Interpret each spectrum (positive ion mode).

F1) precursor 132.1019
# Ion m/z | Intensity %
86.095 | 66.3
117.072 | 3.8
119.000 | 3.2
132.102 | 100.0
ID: Tentative composition C6H14NO2+. This scan alone may not settle the call. RT = 6.7 min

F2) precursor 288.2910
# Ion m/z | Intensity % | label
81.069 | 5.3 | 
83.083 | 3.3 | 
95.086 | 4.2 | C7H11+
109.099 | 3.0 | 
131.085 | 3.8 | 
137.134 | 3.9 | 
145.102 | 2.5 | 
215.063 | 2.5 | 
223.137 | 2.5 | 
226.256 | 3.5 | 
240.273 | 15.7 | 
252.268 | 5.2 | C17H34N+
258.118 | 3.1 | 
269.191 | 2.7 | 
270.249 | 3.6 | 
270.280 | 35.8 | C17H36NO+
271.287 | 6.3 | 
288.291 | 100.0 | C17H38NO2+ precursor
ID: C17H38NO2+; most likely C17H37NO2 as [M+H]+. No structure assigned. (p = 0.74). RT = 6.7 min

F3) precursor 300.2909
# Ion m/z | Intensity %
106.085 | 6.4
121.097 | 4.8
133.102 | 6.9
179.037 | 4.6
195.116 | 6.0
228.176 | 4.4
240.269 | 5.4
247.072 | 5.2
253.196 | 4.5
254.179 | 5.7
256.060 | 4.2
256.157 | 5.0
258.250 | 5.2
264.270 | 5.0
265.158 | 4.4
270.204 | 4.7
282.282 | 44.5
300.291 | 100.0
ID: Composition C18H38NO2+; not identified further. RT = 6.7 min

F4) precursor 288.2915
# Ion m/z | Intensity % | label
97.062 | 3.4 | 
116.986 | 3.6 | 
123.121 | 3.5 | 
137.141 | 4.0 | 
141.059 | 3.3 | 
208.015 | 3.1 | 
240.272 | 14.3 | 
245.149 | 3.6 | 
252.264 | 8.0 | 
253.151 | 3.1 | 
260.154 | 3.2 | 
267.715 | 4.3 | 
268.258 | 4.6 | 
270.231 | 5.0 | 
270.280 | 43.8 | C17H36NO+
271.286 | 11.4 | 
276.158 | 3.3 | 
288.290 | 100.0 | C17H38NO2+ precursor
ID: Tentative composition C17H38NO2+. (p = 0.81). RT = 6.7 min

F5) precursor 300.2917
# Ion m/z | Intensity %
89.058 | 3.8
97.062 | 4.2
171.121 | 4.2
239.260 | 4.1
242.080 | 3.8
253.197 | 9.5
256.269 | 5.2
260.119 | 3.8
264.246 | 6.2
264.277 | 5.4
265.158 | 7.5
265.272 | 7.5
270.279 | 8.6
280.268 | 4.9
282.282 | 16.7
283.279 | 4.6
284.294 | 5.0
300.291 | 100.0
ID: Composition C18H38NO2+; not identified further. RT = 6.7 min

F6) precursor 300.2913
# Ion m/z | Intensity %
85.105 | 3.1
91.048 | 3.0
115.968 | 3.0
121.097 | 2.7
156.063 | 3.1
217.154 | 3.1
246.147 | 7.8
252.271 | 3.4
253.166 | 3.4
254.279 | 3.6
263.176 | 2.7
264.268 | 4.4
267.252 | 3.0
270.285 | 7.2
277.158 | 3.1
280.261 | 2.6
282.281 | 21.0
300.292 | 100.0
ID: Composition C18H38NO2+; not identified further. RT = 6.7 min

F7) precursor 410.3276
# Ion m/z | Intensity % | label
121.103 | 4.2 | 
133.101 | 5.5 | C10H13+
135.116 | 3.6 | 
149.134 | 4.3 | C11H17+
161.134 | 3.8 | 
163.148 | 4.5 | C12H19+
187.152 | 4.6 | 
215.181 | 5.6 | C16H23+
221.156 | 7.1 | C14H21O2+
243.210 | 3.4 | 
247.177 | 4.4 | 
275.201 | 4.6 | 
321.261 | 5.1 | C24H33+
339.269 | 4.0 | 
357.281 | 100.0 | C24H37O2+
358.284 | 24.5 | 
375.290 | 10.7 | C24H39O3+
410.329 | 7.3 | C24H44NO4+ precursor
ID: [M+NH4]+ of C24H40O4; probably ChenoDeoxyCholic acid, CC(CCC(=O)O)C1CCC2C3C(O)CC4CC(O)CCC4(C)C3CCC12C or a near isomer. Class: Steroids and steroid derivatives. (p = 0.76). RT = 6.8 min.
Ranked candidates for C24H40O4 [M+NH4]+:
- 0.20 Deoxycholic acid, CC(CCC(=O)O)C1CCC2C3CCC4CC(O)CCC4(C)C3CC(O)C12C
- 0.12 Hyodeoxycholic acid, CC(CCC(=O)O)C1CCC2C3CC(O)C4CC(O)CCC4(C)C3CCC12C
- 0.08 ChenoDeoxyCholic acid, CC(CCC(=O)O)C1CCC2C3C(O)CC4CC(O)CCC4(C)C3CCC12C
- 0.07 11beta,12beta-Dihydroxy-5beta-cholan-24-oic Acid, CC(CCC(=O)O)C1CCC2C3CCC4CCCCC4(C)C3C(O)C(O)C12C
- 0.06 CC(CCC(=O)O)C1CCC2C3CCC4CC(O)CCC4(C)C3C(O)CC12C
- 0.47 none of these

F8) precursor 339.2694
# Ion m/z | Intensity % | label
95.084 | 5.1 | 
121.102 | 3.7 | C9H13+
135.113 | 4.5 | 
147.117 | 6.0 | C11H15+
159.120 | 3.2 | 
185.135 | 5.1 | 
187.149 | 3.7 | C14H19+
201.166 | 3.6 | 
211.151 | 3.1 | 
213.174 | 4.5 | 
214.164 | 3.5 | 
215.186 | 3.1 | 
225.161 | 3.4 | 
251.184 | 3.3 | 
265.199 | 4.0 | 
321.259 | 38.7 | C24H33+
322.269 | 14.3 | 
339.269 | 100.0 | C24H35O+ precursor
ID: Tentative composition C24H35O+. (p = 0.83). RT = 6.8 min

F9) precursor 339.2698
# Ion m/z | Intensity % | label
105.075 | 3.7 | 
107.086 | 5.5 | C8H11+
125.098 | 3.4 | C8H13O+
131.084 | 8.7 | 
145.104 | 8.2 | 
147.117 | 4.1 | C11H15+
161.132 | 3.5 | C12H17+
169.100 | 3.6 | C13H13+
173.132 | 6.0 | C13H17+
185.132 | 6.6 | C14H17+
189.161 | 3.6 | 
201.130 | 3.6 | 
213.167 | 3.1 | 
215.180 | 3.3 | C16H23+
241.198 | 5.0 | 
321.256 | 35.8 | C24H33+
322.263 | 14.2 | 
339.267 | 100.0 | C24H35O+ precursor
ID: Tentative composition C24H35O+. (p = 0.60). RT = 6.8 min

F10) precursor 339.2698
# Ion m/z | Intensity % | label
121.101 | 8.7 | C9H13+
133.101 | 13.8 | C10H13+
135.119 | 9.2 | 
147.109 | 4.0 | 
177.128 | 4.3 | C12H17O+
185.133 | 9.0 | C14H17+
187.152 | 8.7 | 
215.190 | 4.6 | 
225.164 | 5.8 | C17H21+
241.201 | 8.1 | 
251.177 | 4.2 | 
267.217 | 4.1 | 
270.226 | 3.8 | 
282.285 | 3.9 | 
297.234 | 3.9 | 
321.258 | 43.4 | C24H33+
322.263 | 13.4 | 
339.271 | 100.0 | 
ID: Tentative composition C24H35O+. (p = 0.81). RT = 6.9 min.
Ranked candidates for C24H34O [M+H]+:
- 0.20 C=CC=C(C)C1CCC2C3CC=C4CC(=O)CCC4(C)C3CCC12C
- 0.05 CC12CCC3C(CCC4CC(=C5C=CC=C5)CCC43C)C1CCC2O
- 0.75 none of these

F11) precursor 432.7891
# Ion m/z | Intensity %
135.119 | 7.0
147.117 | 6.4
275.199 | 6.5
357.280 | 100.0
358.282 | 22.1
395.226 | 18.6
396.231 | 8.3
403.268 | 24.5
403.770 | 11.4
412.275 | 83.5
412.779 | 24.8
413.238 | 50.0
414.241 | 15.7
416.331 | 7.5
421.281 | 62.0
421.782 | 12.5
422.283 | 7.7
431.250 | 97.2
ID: Small ions: 147.117 C11H15+. No confident formula. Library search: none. RT = 6.9 min

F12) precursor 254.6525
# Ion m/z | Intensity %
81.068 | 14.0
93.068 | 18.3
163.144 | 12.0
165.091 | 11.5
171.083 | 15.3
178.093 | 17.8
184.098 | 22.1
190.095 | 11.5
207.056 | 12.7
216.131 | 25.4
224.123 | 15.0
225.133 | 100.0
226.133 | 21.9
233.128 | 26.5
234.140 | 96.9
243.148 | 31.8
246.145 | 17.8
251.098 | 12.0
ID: No confident formula. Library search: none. RT = 6.9 min

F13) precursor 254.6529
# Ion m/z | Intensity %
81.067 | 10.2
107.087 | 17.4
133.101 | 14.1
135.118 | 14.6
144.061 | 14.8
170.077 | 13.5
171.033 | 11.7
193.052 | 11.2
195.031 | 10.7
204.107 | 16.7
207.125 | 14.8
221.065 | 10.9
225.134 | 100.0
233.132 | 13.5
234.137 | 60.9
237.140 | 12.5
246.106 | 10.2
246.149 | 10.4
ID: No confident formula. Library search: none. RT = 6.9 min

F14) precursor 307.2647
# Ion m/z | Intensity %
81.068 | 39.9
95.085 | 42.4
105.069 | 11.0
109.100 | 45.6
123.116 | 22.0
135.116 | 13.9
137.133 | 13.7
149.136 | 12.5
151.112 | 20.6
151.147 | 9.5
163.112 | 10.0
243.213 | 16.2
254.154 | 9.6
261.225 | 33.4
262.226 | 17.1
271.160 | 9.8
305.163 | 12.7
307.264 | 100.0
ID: Tentatively the lipid FA 18:3 ethyl ester (C20H34O2, [M+H]+). RT = 6.9 min

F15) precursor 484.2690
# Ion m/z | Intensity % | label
88.037 | 9.9 | 
90.054 | 25.6 | C3H8NO2+
106.048 | 13.1 | 
107.051 | 9.6 | 
173.022 | 13.7 | C3H10O6P+
215.146 | 4.0 | 
253.052 | 4.2 | 
260.054 | 5.3 | 
299.260 | 100.0 | C18H35O3+
300.262 | 16.8 | 
301.273 | 4.2 | C18H37O3+
312.254 | 13.5 | C18H34NO3+
379.223 | 14.9 | C18H36O6P+
391.113 | 5.3 | 
466.257 | 9.1 | C21H41NO8P+
467.258 | 4.2 | 
482.363 | 7.2 | 
484.267 | 32.2 | C21H43NO9P+ precursor
ID: Tentatively the lipid LPS 15:0 (C21H42NO9P, [M+H]+). (p = 0.51). RT = 6.9 min

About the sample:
Organism or sample type: Mus musculus
MS platform: maXis
Time: 11 months
Extract: ethanol-water (9:1)
Health: obese no IgA
Genotype: Iga knockout
Antibiotics: none
Strain: C57Bl/6
Material: feces
Method: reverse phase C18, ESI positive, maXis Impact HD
Treatment: high-fat diet
Study: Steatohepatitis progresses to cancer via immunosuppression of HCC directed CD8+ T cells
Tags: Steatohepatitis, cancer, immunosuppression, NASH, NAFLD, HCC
